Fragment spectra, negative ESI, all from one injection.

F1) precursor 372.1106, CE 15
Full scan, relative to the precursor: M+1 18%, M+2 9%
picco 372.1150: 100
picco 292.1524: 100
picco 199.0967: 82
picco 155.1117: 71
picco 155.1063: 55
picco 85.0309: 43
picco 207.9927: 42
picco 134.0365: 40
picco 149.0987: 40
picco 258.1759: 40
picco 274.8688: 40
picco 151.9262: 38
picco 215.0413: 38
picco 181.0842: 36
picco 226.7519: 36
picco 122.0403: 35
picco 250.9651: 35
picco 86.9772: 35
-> Mass differences fit SO3 to 292.1524. Retention 3.3 min.

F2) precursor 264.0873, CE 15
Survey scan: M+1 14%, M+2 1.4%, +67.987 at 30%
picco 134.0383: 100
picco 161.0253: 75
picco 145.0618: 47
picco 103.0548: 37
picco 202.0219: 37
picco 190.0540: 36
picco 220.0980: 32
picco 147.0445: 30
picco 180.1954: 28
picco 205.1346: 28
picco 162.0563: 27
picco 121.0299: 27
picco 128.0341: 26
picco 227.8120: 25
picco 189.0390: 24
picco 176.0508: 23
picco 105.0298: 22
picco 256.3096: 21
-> Ion formula probably C13H14NO5-. Some main peaks are unassigned, so the spectrum may be mixed. Retention 3.3 min.

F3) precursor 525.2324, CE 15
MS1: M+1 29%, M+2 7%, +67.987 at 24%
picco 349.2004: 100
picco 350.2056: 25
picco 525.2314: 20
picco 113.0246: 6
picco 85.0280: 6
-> Mass differences fit C6H8O6 to 349.2004. Retention 3.4 min.

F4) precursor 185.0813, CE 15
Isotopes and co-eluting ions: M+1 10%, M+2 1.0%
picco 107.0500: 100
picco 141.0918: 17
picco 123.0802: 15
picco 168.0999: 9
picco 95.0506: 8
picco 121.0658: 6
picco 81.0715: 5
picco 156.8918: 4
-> Formula candidates: C9H13O4- (50% of fragment height). The first would be C9H14O4 as [M-H]-. Assuming C9H13O4-: main product ions: 141.0918 C8H13O2-, 123.0802 C8H11O-, 121.0658 C8H9O-, 107.0500 C7H7O-, 95.0506 C6H7O-, 81.0715 C6H9-. Mass differences fit CO2 to 141.0918. Retention 3.1 min.

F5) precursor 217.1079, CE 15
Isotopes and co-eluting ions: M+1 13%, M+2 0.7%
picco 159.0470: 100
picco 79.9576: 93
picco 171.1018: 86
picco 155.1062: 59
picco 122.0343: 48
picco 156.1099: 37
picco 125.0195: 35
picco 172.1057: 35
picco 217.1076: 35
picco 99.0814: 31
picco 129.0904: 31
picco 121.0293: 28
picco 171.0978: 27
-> The ion is C10H17O5-. This scan alone may not settle the call. Some main peaks are unassigned, so the spectrum may be mixed. Retention 3.3 min.

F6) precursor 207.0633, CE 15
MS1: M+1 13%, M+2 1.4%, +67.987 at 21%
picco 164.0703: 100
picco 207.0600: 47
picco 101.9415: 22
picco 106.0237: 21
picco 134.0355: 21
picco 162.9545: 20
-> The ion is C9H12NaO4-. Another ion of the same compound would help confirm this. Some main peaks are unassigned, so the spectrum may be mixed. Retention 3.2 min.

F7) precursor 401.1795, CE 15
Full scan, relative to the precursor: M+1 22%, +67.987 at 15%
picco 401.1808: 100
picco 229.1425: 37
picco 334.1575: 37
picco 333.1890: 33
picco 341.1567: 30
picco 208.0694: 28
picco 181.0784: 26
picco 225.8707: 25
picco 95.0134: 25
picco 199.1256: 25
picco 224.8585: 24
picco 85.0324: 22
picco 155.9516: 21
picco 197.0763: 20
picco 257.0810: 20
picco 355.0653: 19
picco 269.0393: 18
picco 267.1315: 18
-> Ion formula probably C19H29O9-. This scan alone may not settle the call. Some main peaks are unassigned, so the spectrum may be mixed. Retention 3.2 min.

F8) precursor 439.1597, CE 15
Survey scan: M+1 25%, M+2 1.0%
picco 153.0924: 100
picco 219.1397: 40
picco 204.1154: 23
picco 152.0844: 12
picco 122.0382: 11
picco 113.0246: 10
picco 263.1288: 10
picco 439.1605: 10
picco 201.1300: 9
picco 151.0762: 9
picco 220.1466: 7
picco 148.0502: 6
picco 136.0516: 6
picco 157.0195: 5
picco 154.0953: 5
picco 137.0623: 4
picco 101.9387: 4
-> Ion C21H27O10-, likely [M-H]- of C21H28O10; structure open. Estimated probability 0.86. Retention 3.4 min.
Peak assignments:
- 113.0246 C5H5O3-
- 137.0623 C8H9O2-
- 151.0762 C9H11O2-
- 153.0924 C9H13O2-
- 201.1300 C14H17O-
- 219.1397 C14H19O2-
- 263.1288 C15H19O4-
- 439.1605 C21H27O10- precursor
Possible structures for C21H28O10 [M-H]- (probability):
- CC(C=CC1(O)C(C)=CC(=O)CC1(C)C)=CC(=O)OC1OC(C(=O)O)C(O)C(O)C1O (in silico): 0.15
- none of these: 0.85

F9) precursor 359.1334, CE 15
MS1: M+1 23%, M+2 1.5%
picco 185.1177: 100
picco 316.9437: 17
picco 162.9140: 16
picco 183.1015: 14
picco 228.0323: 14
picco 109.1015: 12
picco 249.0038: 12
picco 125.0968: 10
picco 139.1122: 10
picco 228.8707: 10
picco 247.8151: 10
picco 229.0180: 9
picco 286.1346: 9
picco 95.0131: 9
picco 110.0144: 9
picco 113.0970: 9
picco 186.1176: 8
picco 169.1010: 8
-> Ion formula probably C16H23O9-. This scan alone may not settle the call. Estimated probability 0.79. Retention 3.3 min.
Peak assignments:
- 95.0131 C5H3O2-
- 109.1015 C8H13-
- 113.0970 C7H13O-
- 125.0968 C8H13O-
- 139.1122 C9H15O-
- 169.1010 C13H13-
- 183.1015 C10H15O3-
- 185.1177 C10H17O3-

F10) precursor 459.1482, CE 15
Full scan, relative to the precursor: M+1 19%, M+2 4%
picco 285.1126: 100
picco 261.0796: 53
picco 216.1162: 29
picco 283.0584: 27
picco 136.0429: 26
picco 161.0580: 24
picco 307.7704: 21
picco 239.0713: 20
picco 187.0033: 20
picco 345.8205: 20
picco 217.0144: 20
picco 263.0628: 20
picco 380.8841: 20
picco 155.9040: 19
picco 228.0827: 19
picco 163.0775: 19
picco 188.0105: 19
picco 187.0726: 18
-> No annotation. Retention 3.2 min.

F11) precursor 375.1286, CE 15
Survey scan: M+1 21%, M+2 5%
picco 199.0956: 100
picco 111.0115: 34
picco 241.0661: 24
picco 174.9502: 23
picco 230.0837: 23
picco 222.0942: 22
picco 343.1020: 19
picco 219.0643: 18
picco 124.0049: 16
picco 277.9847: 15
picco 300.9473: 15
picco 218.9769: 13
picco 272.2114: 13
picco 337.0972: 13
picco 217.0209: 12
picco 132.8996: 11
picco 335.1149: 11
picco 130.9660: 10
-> Ion formula probably C16H23O10-. This scan alone may not settle the call. Some main peaks are unassigned, so the spectrum may be mixed. Retention 3.3 min.

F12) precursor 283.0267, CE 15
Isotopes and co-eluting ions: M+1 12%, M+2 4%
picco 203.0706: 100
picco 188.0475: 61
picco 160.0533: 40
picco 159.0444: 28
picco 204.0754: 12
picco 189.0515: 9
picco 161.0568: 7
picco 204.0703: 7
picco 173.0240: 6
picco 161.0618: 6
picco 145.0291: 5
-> Formula candidates: C12H11O6S- (60% of fragment height). The first would be C12H12O6S as [M-H]-. Assuming C12H11O6S-: peaks explained: 203.0706 C12H11O3-, 161.0618 C10H9O2-, 159.0444 C10H7O2-, 145.0291 C9H5O2-. Mass differences fit SO3 to 203.0706. Retention 3.2 min.

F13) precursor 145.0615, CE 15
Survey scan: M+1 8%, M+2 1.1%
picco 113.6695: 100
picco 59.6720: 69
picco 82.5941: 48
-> Ion formula probably C5H9N2O3-. This scan alone may not settle the call. Some main peaks are unassigned, so the spectrum may be mixed. Retention 3.1 min.

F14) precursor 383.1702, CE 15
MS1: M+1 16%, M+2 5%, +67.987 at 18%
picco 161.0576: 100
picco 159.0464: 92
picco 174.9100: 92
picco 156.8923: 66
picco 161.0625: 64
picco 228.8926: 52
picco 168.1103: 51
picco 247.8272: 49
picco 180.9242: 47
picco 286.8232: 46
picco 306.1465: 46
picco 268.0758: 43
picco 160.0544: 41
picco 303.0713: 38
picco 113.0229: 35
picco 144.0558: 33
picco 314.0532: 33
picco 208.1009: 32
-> Ion formula probably C19H27O8-. Some main peaks are unassigned, so the spectrum may be mixed. Retention 3.4 min.

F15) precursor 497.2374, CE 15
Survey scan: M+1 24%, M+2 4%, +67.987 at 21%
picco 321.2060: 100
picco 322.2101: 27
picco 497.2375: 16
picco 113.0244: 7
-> Mass differences fit C6H8O6 to 321.2060. Retention 3.2 min.

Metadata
Instrument: Waters SYNAPT G2-S
